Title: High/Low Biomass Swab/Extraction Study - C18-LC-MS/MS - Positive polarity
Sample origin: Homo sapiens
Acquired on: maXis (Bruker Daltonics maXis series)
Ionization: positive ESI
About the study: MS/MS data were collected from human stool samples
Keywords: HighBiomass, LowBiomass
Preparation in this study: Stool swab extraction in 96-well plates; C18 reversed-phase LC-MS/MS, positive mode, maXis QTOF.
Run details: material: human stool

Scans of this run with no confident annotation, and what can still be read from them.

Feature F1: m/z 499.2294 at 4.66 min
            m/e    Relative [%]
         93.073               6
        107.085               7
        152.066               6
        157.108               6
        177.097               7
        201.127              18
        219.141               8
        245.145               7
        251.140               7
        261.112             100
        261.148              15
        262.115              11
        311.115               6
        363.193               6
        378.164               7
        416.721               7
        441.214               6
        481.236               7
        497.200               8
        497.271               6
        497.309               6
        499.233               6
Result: Best ion formula, uncertain: C26H36NaO8+. A better scan would help confirm this. (p = 0.68).
Peaks:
m/z 107.085 C8H11+
m/z 251.140 C16H20NaO+
m/z 311.115 C15H19O7+
m/z 499.233 C26H36NaO8+ precursor

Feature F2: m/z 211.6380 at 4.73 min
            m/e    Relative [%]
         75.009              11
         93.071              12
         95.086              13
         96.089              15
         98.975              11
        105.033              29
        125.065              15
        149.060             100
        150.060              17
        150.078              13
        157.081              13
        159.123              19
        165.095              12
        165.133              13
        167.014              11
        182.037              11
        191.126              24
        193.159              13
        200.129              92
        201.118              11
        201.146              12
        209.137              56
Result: No formula scored well. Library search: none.

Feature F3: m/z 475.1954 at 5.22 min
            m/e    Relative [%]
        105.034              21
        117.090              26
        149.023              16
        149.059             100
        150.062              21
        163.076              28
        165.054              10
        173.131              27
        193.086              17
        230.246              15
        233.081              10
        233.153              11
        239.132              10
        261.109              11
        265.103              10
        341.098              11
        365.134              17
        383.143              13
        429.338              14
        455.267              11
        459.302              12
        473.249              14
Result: No formula scored well. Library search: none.

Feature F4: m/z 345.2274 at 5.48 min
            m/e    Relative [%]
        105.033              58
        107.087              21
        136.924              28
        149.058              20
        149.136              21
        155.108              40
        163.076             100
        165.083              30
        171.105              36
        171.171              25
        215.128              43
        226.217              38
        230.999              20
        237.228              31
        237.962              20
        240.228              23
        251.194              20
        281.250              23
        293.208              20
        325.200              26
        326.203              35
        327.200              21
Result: By mass alone: 155.108 C9H15O2+, 107.087 C8H11+. Candidate ion formulas, none certain: C18H33O6+, score 0.36. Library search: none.

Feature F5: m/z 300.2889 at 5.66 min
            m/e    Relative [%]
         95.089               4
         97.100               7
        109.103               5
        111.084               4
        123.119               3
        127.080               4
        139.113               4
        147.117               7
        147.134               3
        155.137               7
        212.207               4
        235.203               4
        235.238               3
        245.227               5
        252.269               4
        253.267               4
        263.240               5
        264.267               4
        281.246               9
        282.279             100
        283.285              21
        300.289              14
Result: Likely formula C18H37NO2 ([M+H]+, ion C18H38NO2+). (p = 0.77).
Peaks:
m/z 97.100 C7H13+
m/z 139.113 C9H15O+
m/z 147.117 C11H15+
m/z 252.269 C17H34N+ loss of CH4O2
m/z 264.267 C18H34N+ loss of 2 H2O
m/z 282.279 C18H36NO+ loss of H2O
m/z 300.289 C18H38NO2+ precursor

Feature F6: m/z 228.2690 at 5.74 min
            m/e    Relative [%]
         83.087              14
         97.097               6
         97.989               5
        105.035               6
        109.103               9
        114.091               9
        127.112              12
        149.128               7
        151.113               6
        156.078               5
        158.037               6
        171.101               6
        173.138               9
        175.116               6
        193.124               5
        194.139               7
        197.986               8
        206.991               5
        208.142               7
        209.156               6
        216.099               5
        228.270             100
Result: Best ion formula, uncertain: C15H34N+.

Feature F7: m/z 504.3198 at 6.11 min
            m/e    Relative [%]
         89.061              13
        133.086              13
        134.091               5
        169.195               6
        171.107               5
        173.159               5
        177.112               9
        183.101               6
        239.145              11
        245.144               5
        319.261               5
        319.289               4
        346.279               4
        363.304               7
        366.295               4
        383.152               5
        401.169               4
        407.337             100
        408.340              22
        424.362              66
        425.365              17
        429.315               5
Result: [M+NH4]+ of C22H46O9S; a weak lead is C12-alkyl-5-ethoxy-sulfate, CCCCCCCCCCCCOCCOCCOCCOCCOCCOS(=O)(=O)O or something close to it. (p = 0.59).
Peaks:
m/z 89.061 C4H9O2+
m/z 133.086 C6H13O3+
m/z 169.195 C12H25+
m/z 177.112 C8H17O4+
m/z 183.101 C10H15O3+
m/z 319.261 C21H35O2+
m/z 346.279 C19H40NO2S+
m/z 407.337 C22H47O6+ loss of H3NO3S
Structure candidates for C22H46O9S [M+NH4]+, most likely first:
0.59 C12-alkyl-5-ethoxy-sulfate, CCCCCCCCCCCCOCCOCCOCCOCCOCCOS(=O)(=O)O
0.41 something else

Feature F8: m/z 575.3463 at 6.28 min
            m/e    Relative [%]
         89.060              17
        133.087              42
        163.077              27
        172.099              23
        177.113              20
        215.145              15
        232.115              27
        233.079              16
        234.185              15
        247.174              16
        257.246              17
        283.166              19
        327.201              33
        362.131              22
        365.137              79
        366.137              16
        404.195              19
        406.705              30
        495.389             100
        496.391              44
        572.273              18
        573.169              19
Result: Losses from the precursor: SO3 to 495.389. By mass alone: 89.060 C4H9O2+. No formula scored well. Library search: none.

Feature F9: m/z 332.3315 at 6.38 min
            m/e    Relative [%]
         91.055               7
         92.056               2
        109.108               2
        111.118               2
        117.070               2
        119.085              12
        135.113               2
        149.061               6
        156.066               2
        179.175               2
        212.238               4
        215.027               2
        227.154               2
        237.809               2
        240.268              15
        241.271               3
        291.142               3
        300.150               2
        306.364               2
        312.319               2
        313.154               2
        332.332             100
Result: [M]+ of C23H42N; a weak lead is Benzyl-dimethyl-tetradecylammonium, CCCCCCCCCCCCCC[N+](C)(C)Cc1ccccc1 or something close to it.

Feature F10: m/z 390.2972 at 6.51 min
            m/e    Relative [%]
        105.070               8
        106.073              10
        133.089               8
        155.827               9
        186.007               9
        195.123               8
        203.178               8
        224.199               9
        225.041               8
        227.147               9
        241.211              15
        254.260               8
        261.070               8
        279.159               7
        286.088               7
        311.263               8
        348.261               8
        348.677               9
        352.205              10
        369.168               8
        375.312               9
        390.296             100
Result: Best ion formula, uncertain: C22H41NNaO3+. Another ion of the same compound would help confirm this.

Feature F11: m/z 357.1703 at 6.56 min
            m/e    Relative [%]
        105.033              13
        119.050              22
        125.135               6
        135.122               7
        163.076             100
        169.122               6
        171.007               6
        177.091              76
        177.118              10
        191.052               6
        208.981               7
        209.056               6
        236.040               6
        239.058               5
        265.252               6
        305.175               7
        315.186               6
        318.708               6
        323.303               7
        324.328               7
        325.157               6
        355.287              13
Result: Ion formula C21H25O5+; adduct and structure open. (p = 0.98).
Peaks:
m/z 105.033 C7H5O+
m/z 119.050 C8H7O+
m/z 163.076 C10H11O2+
m/z 169.122 C10H17O2+
m/z 177.091 C11H13O2+
Structure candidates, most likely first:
0.24 Hexahydrocurcumin, COc1cc(CCC(=O)CC(O)CCc2ccc(O)c(OC)c2)ccc1O as [M+H-H2O]+
0.09 3-(3-benzoyloxypropoxy)propyl 4-methylbenzoate, Cc1ccc(C(=O)OCCCOCCCOC(=O)c2ccccc2)cc1 as [M+H]+
0.67 something else

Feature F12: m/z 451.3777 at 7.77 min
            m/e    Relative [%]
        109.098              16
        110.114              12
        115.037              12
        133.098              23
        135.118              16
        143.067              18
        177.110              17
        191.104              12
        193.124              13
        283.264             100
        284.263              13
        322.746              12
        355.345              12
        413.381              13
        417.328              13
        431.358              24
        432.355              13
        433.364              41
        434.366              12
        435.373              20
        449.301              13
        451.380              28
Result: Best ion formula, uncertain: C28H51O4+. Some main peaks are unassigned, so the spectrum may be mixed.

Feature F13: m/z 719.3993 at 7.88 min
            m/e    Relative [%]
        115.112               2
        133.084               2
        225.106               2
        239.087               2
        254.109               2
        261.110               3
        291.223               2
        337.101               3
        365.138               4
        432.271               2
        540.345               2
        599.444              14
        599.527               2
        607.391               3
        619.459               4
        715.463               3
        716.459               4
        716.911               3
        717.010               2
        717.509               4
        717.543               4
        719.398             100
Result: No formula scored well. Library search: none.

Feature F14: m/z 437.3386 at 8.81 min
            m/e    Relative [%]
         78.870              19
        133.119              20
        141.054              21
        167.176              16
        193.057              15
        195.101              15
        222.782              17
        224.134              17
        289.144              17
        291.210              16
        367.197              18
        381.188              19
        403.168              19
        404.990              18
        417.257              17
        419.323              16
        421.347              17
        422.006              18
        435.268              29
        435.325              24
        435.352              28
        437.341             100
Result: Best ion formula, uncertain: C28H46NaO2+. Another ion of the same compound would help confirm this. Some main peaks are unassigned, so the spectrum may be mixed.

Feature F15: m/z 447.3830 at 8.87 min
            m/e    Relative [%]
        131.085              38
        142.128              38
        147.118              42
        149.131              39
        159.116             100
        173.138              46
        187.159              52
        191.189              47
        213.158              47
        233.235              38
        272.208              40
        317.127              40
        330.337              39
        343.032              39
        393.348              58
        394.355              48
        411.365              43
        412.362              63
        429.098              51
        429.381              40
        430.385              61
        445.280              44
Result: Best ion formula, uncertain: C29H51O3+. Some main peaks are unassigned, so the spectrum may be mixed.
